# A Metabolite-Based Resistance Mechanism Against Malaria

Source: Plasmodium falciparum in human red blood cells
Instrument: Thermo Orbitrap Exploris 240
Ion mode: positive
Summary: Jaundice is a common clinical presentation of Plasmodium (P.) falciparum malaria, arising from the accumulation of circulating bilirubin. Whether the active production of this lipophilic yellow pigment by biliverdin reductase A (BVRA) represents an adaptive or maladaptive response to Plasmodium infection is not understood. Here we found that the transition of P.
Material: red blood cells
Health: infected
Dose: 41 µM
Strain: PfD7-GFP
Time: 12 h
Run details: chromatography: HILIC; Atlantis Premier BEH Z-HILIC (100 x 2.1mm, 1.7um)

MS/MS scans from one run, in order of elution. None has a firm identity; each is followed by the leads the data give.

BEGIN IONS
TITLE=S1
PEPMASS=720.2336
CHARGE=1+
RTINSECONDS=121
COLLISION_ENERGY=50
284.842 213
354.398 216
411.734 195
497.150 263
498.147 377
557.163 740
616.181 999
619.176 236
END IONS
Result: Formula candidates: C38H39N3NaO8S+ (72% of fragment height). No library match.

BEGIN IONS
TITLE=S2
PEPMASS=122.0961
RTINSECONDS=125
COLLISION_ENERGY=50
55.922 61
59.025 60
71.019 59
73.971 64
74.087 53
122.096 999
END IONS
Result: Tentative composition C8H12N+.

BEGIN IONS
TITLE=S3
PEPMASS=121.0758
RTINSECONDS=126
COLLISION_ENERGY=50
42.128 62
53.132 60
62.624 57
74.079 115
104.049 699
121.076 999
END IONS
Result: Losses from the precursor: NH3 to 104.049. Composition C7H9N2+; not identified further. (p = 1.00).
Possible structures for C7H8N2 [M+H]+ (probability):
  benzamidine, N=C(N)c1ccccc1, p=0.15
  not listed, p=0.85

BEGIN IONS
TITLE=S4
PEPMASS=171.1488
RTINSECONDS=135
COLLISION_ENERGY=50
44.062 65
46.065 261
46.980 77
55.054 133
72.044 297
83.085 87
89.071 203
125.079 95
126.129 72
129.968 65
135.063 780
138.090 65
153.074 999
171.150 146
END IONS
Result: Composition C9H19N2O+; not identified further. Some main peaks are unassigned, so the spectrum may be mixed. The spectrum may be mixed.

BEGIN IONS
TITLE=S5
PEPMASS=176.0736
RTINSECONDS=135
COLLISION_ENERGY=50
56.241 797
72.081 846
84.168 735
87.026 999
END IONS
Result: Likely formula C7H13NO2S ([M+H]+, ion C7H14NO2S+). (p = 0.99).
Possible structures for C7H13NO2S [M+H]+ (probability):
  2,5,5-trimethylthiazolidine-4-carboxylic acid, CC1NC(C(=O)O)C(C)(C)S1, p=0.14
  2-propyl-1,3-thiazolidine-4-carboxylic acid, CCCC1NC(C(=O)O)CS1, p=0.06
  5,6-dimethylthiomorpholine-3-carboxylic acid, CC1NC(C(=O)O)CSC1C, p=0.04
  not listed, p=0.76

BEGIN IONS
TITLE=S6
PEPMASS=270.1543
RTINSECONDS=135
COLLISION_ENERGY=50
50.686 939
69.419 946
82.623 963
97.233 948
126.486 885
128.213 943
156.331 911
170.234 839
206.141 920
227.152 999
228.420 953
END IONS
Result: Tentative composition C10H24NO7+. This ion alone may not settle the call. Some main peaks are unassigned, so the spectrum may be mixed.

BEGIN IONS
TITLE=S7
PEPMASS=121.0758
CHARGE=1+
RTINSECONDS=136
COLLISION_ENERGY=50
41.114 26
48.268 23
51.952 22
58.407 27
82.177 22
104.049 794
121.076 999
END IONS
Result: Losses from the precursor: NH3 to 104.049. Composition C7H9N2+; not identified further. A better scan would help confirm this. (p = 0.98).
Possible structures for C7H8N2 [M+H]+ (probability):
  benzamidine, N=C(N)c1ccccc1, p=0.23
  not listed, p=0.77

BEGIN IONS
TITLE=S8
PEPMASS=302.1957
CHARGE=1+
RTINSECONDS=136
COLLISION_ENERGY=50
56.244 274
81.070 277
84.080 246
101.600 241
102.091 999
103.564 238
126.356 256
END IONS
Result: Likely formula C15H27NO5 ([M+H]+, ion C15H28NO5+). (p = 0.88)

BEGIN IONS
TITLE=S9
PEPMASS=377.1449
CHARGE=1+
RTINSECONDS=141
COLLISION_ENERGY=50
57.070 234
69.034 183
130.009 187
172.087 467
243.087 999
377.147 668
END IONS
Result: Tentatively Riboflavin, Cc1cc2nc3c(=O)[nH]c(=O)nc-3n(CC(O)C(O)C(O)CO)c2cc1C (C17H20N4O6, [M+H]+). Class: Pteridines and derivatives. (p = 0.60).
Possible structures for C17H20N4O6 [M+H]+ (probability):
  Riboflavin, Cc1cc2nc3c(=O)[nH]c(=O)nc-3n(CC(O)C(O)C(O)CO)c2cc1C, p=0.60
  Cc1ccc2c(nc3c(=O)[nH]c(=O)nc-3n2CC(O)C(O)C(O)CO)c1C, p=0.16
  not listed, p=0.24

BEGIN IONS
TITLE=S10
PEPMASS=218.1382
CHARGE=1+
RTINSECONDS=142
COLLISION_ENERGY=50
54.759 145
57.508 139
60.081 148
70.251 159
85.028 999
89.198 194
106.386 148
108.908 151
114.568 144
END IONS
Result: Composition C10H20NO4+; not identified further. (p = 1.00)

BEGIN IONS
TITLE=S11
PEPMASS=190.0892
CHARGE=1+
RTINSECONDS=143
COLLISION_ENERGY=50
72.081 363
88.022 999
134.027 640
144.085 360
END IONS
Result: Losses from the precursor: CH2O2 to 144.085, C4H8 to 134.027. Likely formula C8H15NO2S ([M+H]+, ion C8H16NO2S+). Class: Carboxylic acids and derivatives. (p = 0.88)

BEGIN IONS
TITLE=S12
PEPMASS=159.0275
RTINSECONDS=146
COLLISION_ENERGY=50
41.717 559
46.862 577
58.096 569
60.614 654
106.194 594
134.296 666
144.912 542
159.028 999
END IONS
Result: Tentative composition C5H4N4NaO+. A better scan would help confirm this. Some main peaks are unassigned, so the spectrum may be mixed.

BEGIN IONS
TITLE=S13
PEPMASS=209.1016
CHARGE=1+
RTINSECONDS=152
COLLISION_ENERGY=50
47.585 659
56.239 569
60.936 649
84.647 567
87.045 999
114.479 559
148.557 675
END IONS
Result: Composition C8H17O6+; not identified further. A better scan would help confirm this. Some main peaks are unassigned, so the spectrum may be mixed.

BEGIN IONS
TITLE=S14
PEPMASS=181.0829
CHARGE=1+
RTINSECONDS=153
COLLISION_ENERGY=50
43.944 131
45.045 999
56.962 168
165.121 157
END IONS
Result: Tentative composition C6H9N6O+. (p = 0.60)

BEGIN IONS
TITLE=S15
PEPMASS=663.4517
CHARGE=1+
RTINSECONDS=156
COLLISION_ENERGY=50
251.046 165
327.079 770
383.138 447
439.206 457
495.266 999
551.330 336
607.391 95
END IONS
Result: Likely Tris(2,4-di-tert-butylphenyl)phosphate, CC(C)(C)c1ccc(OP(=O)(Oc2ccc(C(C)(C)C)cc2C(C)(C)C)Oc2ccc(C(C)(C)C)cc2C(C)(C)C)c(C(C)(C)C)c1 or a close isomer (C42H63O4P, [M+H]+). Class: Organic phosphoric acids and derivatives. (p = 0.79).
Possible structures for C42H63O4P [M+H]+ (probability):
  Tris(2,4-di-tert-butylphenyl)phosphate, CC(C)(C)c1ccc(OP(=O)(Oc2ccc(C(C)(C)C)cc2C(C)(C)C)Oc2ccc(C(C)(C)C)cc2C(C)(C)C)c(C(C)(C)C)c1, p=0.31
  tris(3,5-ditert-butylphenyl) phosphate, CC(C)(C)c1cc(OP(=O)(Oc2cc(C(C)(C)C)cc(C(C)(C)C)c2)Oc2cc(C(C)(C)C)cc(C(C)(C)C)c2)cc(C(C)(C)C)c1, p=0.05
  tris[2-(2,4,4-trimethylpentan-2-yl)phenyl] phosphate, CC(C)(C)CC(C)(C)c1ccccc1OP(=O)(Oc1ccccc1C(C)(C)CC(C)(C)C)Oc1ccccc1C(C)(C)CC(C)(C)C, p=0.05
  not listed, p=0.59

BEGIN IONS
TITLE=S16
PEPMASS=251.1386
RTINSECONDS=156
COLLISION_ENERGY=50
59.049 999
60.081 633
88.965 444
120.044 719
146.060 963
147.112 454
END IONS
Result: Tentative composition C13H19N2O3+. (p = 0.58) The spectrum may be mixed.

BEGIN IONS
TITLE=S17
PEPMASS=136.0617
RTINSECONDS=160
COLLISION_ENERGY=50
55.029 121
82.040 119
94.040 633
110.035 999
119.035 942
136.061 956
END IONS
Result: Losses from the precursor: NH3 to 119.035. Fragments with one fitting formula: 119.035 C5H3N4+, 94.040 C4H4N3+, 82.040 C3H4N3+, 55.029 C2H3N2+. Formula: undetermined. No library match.

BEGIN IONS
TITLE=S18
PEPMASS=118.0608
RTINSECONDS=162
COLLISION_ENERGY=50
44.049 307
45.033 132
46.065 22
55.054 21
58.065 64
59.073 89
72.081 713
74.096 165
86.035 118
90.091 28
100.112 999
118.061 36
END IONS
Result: Tentative composition C3H8N3O2+. This spectrum alone may not be enough to confirm it. The spectrum may be mixed.

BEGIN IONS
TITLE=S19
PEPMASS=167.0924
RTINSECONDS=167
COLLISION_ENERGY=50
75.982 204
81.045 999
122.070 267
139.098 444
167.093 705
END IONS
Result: Losses from the precursor: CO to 139.098, CH3NO to 122.070. Tentatively 4-amino-5-formamidomethyl-2-methylpyrimidine, Cc1ncc(CNC=O)c(N)n1 (C7H10N4O, [M+H]+). Class: Diazines. (p = 0.65).
Possible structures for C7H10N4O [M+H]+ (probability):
  4-amino-5-formamidomethyl-2-methylpyrimidine, Cc1ncc(CNC=O)c(N)n1, p=0.65
  not listed, p=0.35

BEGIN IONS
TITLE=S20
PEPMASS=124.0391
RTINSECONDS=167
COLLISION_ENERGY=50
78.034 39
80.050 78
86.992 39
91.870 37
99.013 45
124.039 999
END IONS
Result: Losses from the precursor: CO2 to 80.050, CH2O2 to 78.034. Composition C6H6NO2+; not identified further. May be an in-source fragment.

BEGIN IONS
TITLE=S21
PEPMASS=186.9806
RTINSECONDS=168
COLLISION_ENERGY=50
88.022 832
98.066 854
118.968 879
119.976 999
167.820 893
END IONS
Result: Likely inorganic or metal-containing ion. (p = 0.65)

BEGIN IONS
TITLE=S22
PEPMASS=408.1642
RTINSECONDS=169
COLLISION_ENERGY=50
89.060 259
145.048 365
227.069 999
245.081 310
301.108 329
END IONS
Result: Likely formula C20H22O8 ([M+NH4]+, ion C20H26NO8+). Class: Coumarins and derivatives. (p = 0.80)

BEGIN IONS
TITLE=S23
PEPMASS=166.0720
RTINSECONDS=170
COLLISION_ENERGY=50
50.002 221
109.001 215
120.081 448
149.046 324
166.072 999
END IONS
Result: Losses from the precursor: NH3 to 149.046. Composition C6H8N5O+; not identified further. A better scan would help confirm this.

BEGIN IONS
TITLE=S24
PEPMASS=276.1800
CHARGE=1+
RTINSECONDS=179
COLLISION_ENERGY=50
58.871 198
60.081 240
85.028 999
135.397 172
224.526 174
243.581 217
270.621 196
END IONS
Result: Composition C13H26NO5+; not identified further. (p = 0.98)

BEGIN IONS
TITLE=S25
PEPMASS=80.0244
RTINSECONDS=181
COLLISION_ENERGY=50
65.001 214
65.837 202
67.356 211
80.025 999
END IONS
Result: Composition C2H7OS+; not identified further. What was isolated is the M+1 isotope of that ion.
